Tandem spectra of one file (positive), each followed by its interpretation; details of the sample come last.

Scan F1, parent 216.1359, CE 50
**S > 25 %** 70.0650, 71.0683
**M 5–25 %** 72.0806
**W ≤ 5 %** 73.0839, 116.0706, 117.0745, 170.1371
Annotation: Low-mass fragments fit 72.0806 C4H10N+, 70.0650 C4H8N+. The spectrum may be mixed. Retention 359 s.

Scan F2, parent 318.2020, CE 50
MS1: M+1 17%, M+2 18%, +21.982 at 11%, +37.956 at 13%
**S > 25 %** 72.0807 [C4H10N+], 74.0600 [C3H8NO+], 173.1286 [C8H17N2O2+]
**M 5–25 %** 55.0542 [C4H7+], 56.0495 [C3H6N+], 86.0967 [C5H12N+], 96.0806 [C6H10N+], 101.0712 [C4H9N2O+], 128.1070 [C7H14NO+], 159.1132 [C7H15N2O2+]
Annotation: Tentatively Thr-Val-Val, CC(C)C(NC(=O)C(NC(=O)C(N)C(C)O)C(C)C)C(=O)O or a related isomer (C14H27N3O5, [M+H]+). Likely class: Polypeptides. Retention 359 s.
Ranked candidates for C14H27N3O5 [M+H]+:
58% Thr-Val-Val, CC(C)C(NC(=O)C(NC(=O)C(N)C(C)O)C(C)C)C(=O)O
42% none of these

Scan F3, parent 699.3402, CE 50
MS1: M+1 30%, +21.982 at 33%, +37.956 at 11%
**S > 25 %** 173.1283 [C8H17N2O2+]
**M 5–25 %** 74.0600 [C3H8NO+], 84.0443 [C4H6NO+], 101.0710 [C4H9N2O+], 128.1071 [C7H14NO+], 129.1025 [C6H13N2O+], 150.0583 [C5H12NO2S+], 201.1235 [C9H17N2O3+]
**W ≤ 5 %** 86.0965 [C5H12N+], 142.8919
Annotation: Best ion formula, uncertain: C28H55N6O10S2+. Retention 360 s.
Ranked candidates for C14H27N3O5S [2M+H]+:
30% Thr-Val-Met, CSCCC(NC(=O)C(NC(=O)C(N)C(C)O)C(C)C)C(=O)O
70% none of these

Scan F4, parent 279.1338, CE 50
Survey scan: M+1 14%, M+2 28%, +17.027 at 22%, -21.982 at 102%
**S > 25 %** 70.0651 [C4H8N+], 91.0541 [C7H7+], 116.0706 [C5H10NO2+], 120.0807 [C8H10N+], 136.0757 [C8H10NO+]
**M 5–25 %** 86.0965 [C5H12N+], 119.0487 [C8H7O+], 122.0711
**W ≤ 5 %** 103.0541, 114.0551 [C5H8NO2+]
Annotation: Likely tyrosyl-proline, NC(Cc1ccc(O)cc1)C(=O)N1CCCC1C(=O)O or a close isomer (C14H18N2O4, [M+H]+). Likely class: Carboxylic acids and derivatives. Retention 360 s.
Ranked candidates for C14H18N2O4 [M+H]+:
75% tyrosyl-proline, NC(Cc1ccc(O)cc1)C(=O)N1CCCC1C(=O)O
25% none of these

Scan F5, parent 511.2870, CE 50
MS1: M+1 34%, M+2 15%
**S > 25 %** 70.0651 [C4H8N+], 127.0865 [C6H11N2O+], 155.0814 [C7H11N2O2+]
**M 5–25 %** 86.0963 [C5H12N+], 187.1080 [C8H15N2O3+], 244.1296 [C10H18N3O4+]
**W ≤ 5 %** 183.1494 [C10H19N2O+], 212.1040, 222.1613, 250.1552
Annotation: Best ion formula, uncertain: C23H39N6O7+. Retention 360 s.
Ranked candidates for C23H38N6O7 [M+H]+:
10% CC(C)CC(NC(=O)C1CCCN1C(=O)CN)C(=O)NCC(=O)N1CCCC1C(=O)NC(C)C(=O)O (in silico)
90% none of these

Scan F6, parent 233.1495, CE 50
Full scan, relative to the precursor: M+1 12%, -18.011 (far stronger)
**S > 25 %** 74.0600 [C3H8NO+], 86.0964 [C5H12N+]
**M 5–25 %** 56.0494 [C3H6N+], 132.1017 [C6H14NO2+], 187.1433 [C9H19N2O2+]
**W ≤ 5 %** 57.0333 [C3H5O+], 58.0651 [C3H8N+], 69.0698, 84.0444, 101.0708
Annotation: Ion C10H21N2O4+, likely [M+H]+ of C10H20N2O4; structure open. Likely class: Carboxylic acids and derivatives. Retention 360 s.
Ranked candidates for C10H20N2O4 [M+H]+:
30% Threonylleucine, CC(C)CC(NC(=O)C(N)C(C)O)C(=O)O
10% Thr-Ile, CCC(C)C(NC(=O)C(N)C(C)O)C(=O)O
60% none of these

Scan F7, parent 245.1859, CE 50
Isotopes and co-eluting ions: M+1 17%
**S > 25 %** 86.0964 [C5H12N+]
**M 5–25 %** 69.0698 [C5H9+], 70.0650 [C4H8N+]
**W ≤ 5 %** 58.0651, 72.0808, 86.0599 [C4H8NO+], 120.0811, 125.0715, 132.1022, 181.0979
Annotation: Tentatively H-Leu-Ile-OH, CCC(C)C(NC(=O)C(N)CC(C)C)C(=O)O or a related isomer (C12H24N2O3, [M+H]+). Retention 360 s.

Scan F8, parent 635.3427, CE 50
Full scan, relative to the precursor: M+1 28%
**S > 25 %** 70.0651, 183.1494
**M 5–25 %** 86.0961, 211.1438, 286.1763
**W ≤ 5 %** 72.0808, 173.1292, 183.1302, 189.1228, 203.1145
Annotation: Low-mass fragments fit 86.0961 C5H12N+, 70.0651 C4H8N+. Retention 361 s.

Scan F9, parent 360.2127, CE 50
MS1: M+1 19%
**S > 25 %** 72.0807 [C4H10N+], 86.0964 [C5H12N+]
**M 5–25 %** 69.0698 [C5H9+], 84.0443 [C4H6NO+], 102.0550 [C4H8NO2+], 118.0865 [C5H12NO2+], 185.1645 [C10H21N2O+], 197.1285 [C10H17N2O2+], 201.1236 [C9H17N2O3+], 215.1394 [C10H19N2O3+]
Annotation: Tentatively Ile-Val-Glu, CCC(C)C(N)C(=O)NC(C(=O)NC(CCC(=O)O)C(=O)O)C(C)C or a related isomer (C16H29N3O6, [M+H]+). Likely class: Polypeptides. Retention 361 s.
Ranked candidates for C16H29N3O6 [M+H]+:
41% Ile-Val-Glu, CCC(C)C(N)C(=O)NC(C(=O)NC(CCC(=O)O)C(=O)O)C(C)C
6% Leu-Val-Glu, CC(C)CC(N)C(=O)NC(C(=O)NC(CCC(=O)O)C(=O)O)C(C)C
4% Val-Ile-Glu, CCC(C)C(NC(=O)C(N)C(C)C)C(=O)NC(CCC(=O)O)C(=O)O
49% none of these

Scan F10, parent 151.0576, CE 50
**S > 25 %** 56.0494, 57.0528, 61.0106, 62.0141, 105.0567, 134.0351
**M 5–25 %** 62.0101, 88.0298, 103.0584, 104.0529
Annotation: Low-mass fragments fit 56.0494 C3H6N+. The spectrum may be mixed. Retention 361 s.

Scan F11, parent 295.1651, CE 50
**S > 25 %** 56.0494 [C3H6N+], 86.0963 [C5H12N+], 95.0603 [C5H7N2+], 110.0712, 112.1119 [C7H14N+], 138.1025
**M 5–25 %** 69.0697 [C5H9+], 136.0757 [C8H10NO+], 156.0767, 249.1709
Annotation: Likely H-Leu-Tyr-OH, CC(C)CC(N)C(=O)NC(Cc1ccc(O)cc1)C(=O)O or a close isomer (C15H22N2O4, [M+H]+). Likely class: Carboxylic acids and derivatives. The spectrum may be mixed. Retention 362 s.
Ranked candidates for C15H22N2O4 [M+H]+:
29% H-Leu-Tyr-OH, CC(C)CC(N)C(=O)NC(Cc1ccc(O)cc1)C(=O)O
14% Ile-Tyr, CCC(C)C(N)C(=O)NC(Cc1ccc(O)cc1)C(=O)O
57% none of these

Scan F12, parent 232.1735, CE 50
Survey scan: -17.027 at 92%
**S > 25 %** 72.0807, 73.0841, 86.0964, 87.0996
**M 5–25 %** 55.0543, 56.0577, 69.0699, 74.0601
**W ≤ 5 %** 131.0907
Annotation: Tentatively ValylIsoleucine, CCC(C)C(NC(=O)C(N)C(C)C)C(=O)O or a related isomer (C11H22N2O3, [M+H]+). What was isolated is the M+1 isotope of that ion. Retention 362 s.

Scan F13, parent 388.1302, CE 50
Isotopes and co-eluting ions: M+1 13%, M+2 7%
**S > 25 %** 70.0650 [C4H8N+], 72.0803 [C4H10N+], 84.0808 [C5H10N+], 124.9137, 186.0917 [C12H12NO+], 233.0711 [C7H18KN2O2S+], 388.1305 [precursor]
**M 5–25 %** 234.0063
Annotation: Tentatively Thr-Val-Met, CSCCC(NC(=O)C(NC(=O)C(N)C(C)O)C(C)C)C(=O)O or a related isomer (C14H27N3O5S, [M+K]+). Likely class: Carboxylic acids and derivatives. This ion alone may not settle the call. Retention 363 s.

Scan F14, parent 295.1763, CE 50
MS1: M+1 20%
**S > 25 %** 56.0494 [C3H6N+], 86.0963 [C5H12N+], 95.0603 [C5H7N2+], 110.0712 [C5H8N3+], 112.1120 [C7H14N+], 138.1025 [C7H12N3+]
**M 5–25 %** 69.0697 [C5H9+], 136.0756 [C8H10NO+], 136.0873 [C7H10N3+], 156.0766 [C6H10N3O2+]
Annotation: Ion C14H23N4O3+, likely [M+H]+ of C14H22N4O3; structure open. This scan alone may not settle the call. Retention 363 s.

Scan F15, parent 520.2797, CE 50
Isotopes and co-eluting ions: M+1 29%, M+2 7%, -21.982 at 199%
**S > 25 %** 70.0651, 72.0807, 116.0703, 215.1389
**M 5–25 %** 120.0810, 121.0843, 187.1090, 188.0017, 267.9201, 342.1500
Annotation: Low-mass fragments fit 120.0810 C8H10N+, 116.0703 C5H10NO2+, 72.0807 C4H10N+, 70.0651 C4H8N+. Retention 363 s.

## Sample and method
Species: Escherichia coli
Acquired on: Thermo Orbitrap Exploris 240
Time: 0 h
Dose: 4x MIC
Material: culture supernatant
Strain: clinical isolate
Project: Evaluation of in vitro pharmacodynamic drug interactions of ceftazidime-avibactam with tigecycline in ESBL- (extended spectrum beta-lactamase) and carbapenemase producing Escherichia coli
